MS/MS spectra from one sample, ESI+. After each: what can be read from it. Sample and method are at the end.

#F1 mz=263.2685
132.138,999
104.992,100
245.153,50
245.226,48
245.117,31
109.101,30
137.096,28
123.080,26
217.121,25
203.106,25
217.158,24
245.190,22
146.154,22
Ion formula probably C14H35N2O2+. Estimated probability 0.74. RT = 13.4 min.
Annotated peaks: 132.138 C7H18NO+ (C7H17NO lost)

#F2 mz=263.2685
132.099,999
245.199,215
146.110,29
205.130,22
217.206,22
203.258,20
Ion formula probably C14H35N2O2+. A better scan would help confirm this. Much of the strong signal is not assigned to this ion. RT = 13.4 min

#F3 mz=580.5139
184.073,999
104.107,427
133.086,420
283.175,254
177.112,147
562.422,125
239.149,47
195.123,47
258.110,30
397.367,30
By mass alone: 133.086 C6H13O3+, 104.107 C5H14NO+. No formula scored well. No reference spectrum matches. RT = 13.4 min

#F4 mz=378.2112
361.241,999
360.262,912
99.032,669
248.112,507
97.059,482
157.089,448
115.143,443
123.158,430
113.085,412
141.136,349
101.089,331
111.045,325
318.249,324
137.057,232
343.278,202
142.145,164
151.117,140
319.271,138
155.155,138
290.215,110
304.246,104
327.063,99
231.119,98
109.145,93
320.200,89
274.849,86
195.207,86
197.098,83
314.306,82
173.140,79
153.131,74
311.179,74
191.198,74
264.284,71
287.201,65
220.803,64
Ion formula probably C17H32NO8+. A better scan would help confirm this. RT = 13.5 min

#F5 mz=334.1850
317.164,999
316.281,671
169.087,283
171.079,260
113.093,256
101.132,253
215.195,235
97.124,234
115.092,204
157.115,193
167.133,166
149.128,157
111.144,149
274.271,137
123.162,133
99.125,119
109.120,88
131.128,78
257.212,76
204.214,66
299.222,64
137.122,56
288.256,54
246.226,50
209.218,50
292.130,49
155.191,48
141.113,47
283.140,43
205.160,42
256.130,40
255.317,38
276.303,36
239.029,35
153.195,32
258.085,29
By mass alone: 149.128 C6H17N2O2+, 101.132 C7H17+. No formula scored well. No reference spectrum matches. RT = 13.5 min

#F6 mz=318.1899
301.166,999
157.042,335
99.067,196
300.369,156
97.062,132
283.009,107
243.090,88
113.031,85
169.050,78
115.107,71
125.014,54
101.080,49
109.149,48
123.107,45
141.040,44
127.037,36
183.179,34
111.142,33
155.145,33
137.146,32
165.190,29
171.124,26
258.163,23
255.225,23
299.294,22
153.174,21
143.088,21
The ion is C15H28NO6+. A better scan would help confirm this. RT = 13.6 min

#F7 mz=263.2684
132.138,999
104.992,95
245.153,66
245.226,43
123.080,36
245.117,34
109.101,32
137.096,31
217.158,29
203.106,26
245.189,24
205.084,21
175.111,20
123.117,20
Ion formula probably C14H35N2O2+. Estimated probability 0.74. RT = 13.6 min.
Annotated peaks: 132.138 C7H18NO+ (C7H17NO lost)

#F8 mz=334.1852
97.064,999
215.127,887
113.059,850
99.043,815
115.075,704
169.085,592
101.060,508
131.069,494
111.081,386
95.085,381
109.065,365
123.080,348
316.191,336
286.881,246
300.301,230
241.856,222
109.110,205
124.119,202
Ion C15H28NO7+, likely [M+NH4]+ of C15H24O7; structure open. A better scan would help confirm this. Estimated probability 0.74. RT = 13.6 min.
Annotated peaks: 95.085 C7H11+ | 97.064 C6H9O+ | 99.043 C5H7O2+ | 101.060 C5H9O2+ | 109.065 C7H9O+ | 111.081 C7H11O+ | 113.059 C6H9O2+ | 115.075 C6H11O2+ | 123.080 C8H11O+ | 131.069 C6H11O3+ | 169.085 C9H13O3+ (C6H15NO4 lost) | 215.127 C11H19O4+ (C4H9NO3 lost)

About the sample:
Organism: Homo sapiens
Acquired on: LTQ Velos ETD
Clinical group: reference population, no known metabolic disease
Material: blood plasma
Method: LC-MS/MS lipidomics positive mode
Dataset: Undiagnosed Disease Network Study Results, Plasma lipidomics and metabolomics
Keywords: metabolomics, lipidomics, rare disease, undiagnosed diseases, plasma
